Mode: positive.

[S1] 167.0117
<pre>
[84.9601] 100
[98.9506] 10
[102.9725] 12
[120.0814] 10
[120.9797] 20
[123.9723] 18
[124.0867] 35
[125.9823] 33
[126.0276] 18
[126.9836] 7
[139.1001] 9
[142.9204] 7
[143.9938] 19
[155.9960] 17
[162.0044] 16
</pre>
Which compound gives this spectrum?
Reads as inorganic or metal-containing ion. Confidence 0.80. Retention 432 s.

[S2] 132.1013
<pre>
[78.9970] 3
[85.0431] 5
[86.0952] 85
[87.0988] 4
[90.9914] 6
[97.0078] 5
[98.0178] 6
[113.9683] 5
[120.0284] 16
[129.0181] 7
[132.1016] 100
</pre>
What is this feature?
Ion C6H14NO2+, likely [M+H]+ of C6H13NO2; structure open. A better scan would help confirm this. Confidence 0.93. Retention 446 s.
Ranked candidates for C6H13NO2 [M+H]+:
- Leucine, CC(C)CC(N)C(=O)O 39%
- Isoleucine, CCC(C)C(N)C(=O)O 11%
- none of these 50%
Assigned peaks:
- m/z 132.1016 C6H14NO2+ precursor
- m/z 86.0952 C5H12N+

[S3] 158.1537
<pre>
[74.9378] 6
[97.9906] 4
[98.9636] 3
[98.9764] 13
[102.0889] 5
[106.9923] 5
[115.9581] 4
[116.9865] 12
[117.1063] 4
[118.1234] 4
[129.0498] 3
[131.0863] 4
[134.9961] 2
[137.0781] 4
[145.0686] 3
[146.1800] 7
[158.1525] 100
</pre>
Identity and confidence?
Tentative composition C9H20NO+. A better scan would help confirm this. Retention 383 s.

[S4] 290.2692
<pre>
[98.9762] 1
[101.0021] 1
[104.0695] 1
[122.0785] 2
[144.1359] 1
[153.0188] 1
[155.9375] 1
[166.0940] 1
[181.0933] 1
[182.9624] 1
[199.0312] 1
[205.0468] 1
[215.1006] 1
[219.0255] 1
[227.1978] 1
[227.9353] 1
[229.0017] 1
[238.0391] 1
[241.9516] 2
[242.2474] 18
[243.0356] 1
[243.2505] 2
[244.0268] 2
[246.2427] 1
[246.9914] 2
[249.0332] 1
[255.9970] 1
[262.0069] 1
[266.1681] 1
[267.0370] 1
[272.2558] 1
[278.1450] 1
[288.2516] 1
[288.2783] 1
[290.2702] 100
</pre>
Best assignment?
Tentative composition C16H36NO3+. Confidence 0.71. Retention 413 s.
Assigned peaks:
- m/z 290.2702 C16H36NO3+ precursor
- m/z 272.2558 C16H34NO2+
- m/z 246.2427 C14H32NO2+
- m/z 242.2474 C15H32NO+
- m/z 104.0695 C4H10NO2+

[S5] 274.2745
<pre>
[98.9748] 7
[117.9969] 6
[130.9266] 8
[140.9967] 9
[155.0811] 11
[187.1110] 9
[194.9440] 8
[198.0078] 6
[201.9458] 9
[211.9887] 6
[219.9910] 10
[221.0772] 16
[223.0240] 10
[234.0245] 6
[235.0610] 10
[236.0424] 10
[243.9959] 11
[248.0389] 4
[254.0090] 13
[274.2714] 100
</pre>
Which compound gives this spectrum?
Tentative composition C16H36NO2+. A better scan would help confirm this. Retention 417 s.

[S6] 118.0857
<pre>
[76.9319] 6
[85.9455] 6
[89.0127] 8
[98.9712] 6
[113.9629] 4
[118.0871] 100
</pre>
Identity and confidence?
Tentative composition C5H12NO2+. Retention 443 s.

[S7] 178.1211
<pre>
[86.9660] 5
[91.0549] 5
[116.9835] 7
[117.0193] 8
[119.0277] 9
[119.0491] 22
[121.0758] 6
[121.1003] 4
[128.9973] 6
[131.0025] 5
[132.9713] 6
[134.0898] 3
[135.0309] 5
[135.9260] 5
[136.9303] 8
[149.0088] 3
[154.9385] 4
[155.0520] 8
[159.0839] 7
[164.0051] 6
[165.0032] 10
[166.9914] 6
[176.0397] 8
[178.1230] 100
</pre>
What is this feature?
Tentative composition C11H16NO+. A better scan would help confirm this. Retention 403 s.

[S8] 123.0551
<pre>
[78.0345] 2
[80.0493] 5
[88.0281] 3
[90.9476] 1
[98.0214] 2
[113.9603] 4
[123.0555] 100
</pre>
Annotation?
Tentatively Nicotinamide, NC(=O)c1cccnc1 (C6H6N2O, [M+H]+). Retention 438 s.

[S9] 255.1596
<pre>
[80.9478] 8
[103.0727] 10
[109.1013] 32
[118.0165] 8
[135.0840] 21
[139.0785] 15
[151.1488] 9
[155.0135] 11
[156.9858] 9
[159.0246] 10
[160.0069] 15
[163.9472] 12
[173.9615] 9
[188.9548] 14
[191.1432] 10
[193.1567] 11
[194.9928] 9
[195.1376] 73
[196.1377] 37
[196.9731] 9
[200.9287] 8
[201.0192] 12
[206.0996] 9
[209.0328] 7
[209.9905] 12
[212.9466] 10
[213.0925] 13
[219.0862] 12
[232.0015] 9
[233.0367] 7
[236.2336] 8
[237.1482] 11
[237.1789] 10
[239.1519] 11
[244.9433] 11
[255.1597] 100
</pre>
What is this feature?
Tentative composition C14H23O4+. Retention 394 s.

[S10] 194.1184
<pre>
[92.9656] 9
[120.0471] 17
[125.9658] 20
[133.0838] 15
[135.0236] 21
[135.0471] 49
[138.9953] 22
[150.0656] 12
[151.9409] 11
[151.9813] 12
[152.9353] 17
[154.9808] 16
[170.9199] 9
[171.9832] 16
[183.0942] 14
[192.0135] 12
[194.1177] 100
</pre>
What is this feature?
Tentative composition C11H16NO2+. A better scan would help confirm this. Much of the strong signal is not assigned to this ion. Retention 447 s.

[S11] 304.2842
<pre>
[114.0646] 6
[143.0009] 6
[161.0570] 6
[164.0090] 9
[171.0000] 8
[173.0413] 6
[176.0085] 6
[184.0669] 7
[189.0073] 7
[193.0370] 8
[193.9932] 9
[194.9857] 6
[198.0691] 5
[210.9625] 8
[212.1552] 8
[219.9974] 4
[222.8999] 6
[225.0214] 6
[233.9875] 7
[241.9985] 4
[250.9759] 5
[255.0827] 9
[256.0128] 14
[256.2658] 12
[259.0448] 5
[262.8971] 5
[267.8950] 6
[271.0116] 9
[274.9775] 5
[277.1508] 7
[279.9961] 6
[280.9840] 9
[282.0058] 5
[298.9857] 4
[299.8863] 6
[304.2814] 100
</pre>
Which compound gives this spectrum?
Tentative composition C17H38NO3+. A better scan would help confirm this. Retention 437 s.

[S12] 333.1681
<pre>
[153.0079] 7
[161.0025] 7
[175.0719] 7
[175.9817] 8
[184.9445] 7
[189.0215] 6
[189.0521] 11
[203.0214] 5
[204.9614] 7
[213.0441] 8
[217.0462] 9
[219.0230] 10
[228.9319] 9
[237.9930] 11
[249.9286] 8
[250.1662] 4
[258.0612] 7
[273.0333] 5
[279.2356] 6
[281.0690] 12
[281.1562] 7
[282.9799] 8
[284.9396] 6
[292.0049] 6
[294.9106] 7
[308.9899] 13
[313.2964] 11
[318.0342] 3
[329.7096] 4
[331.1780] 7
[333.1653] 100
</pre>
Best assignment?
Tentative composition C17H26NaO5+. Another ion of the same compound would help confirm this. Retention 425 s.

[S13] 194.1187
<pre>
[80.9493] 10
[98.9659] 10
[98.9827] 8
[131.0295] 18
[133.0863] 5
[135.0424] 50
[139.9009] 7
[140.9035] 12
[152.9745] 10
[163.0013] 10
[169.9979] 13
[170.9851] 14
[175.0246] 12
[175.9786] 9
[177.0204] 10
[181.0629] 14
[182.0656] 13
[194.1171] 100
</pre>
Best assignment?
Tentative composition C11H16NO2+. A better scan would help confirm this. Retention 412 s.

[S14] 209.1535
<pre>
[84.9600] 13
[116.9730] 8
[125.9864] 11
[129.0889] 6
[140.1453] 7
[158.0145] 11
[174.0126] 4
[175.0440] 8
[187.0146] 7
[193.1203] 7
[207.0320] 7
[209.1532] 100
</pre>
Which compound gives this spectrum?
Tentative composition C13H21O2+. Retention 417 s.

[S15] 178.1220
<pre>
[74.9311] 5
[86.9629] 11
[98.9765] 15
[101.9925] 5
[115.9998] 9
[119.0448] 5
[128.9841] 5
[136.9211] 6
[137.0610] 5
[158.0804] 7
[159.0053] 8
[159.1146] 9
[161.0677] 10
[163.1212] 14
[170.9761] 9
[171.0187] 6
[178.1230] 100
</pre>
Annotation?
Tentative composition C11H16NO+. A better scan would help confirm this. Retention 438 s.

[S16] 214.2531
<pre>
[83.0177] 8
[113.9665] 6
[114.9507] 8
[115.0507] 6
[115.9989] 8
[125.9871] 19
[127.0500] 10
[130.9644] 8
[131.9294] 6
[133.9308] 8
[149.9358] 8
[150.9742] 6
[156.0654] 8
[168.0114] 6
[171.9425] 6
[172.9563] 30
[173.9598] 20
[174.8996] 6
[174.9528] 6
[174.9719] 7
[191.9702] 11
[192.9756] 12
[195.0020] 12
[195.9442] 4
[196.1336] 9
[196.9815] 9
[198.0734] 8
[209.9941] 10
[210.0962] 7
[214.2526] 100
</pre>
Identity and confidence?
Tentative composition C14H32N+. Much of the strong signal is not assigned to this ion. Retention 433 s.

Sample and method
Acquired on: maXis
Run details: run type: pooled QC
Study: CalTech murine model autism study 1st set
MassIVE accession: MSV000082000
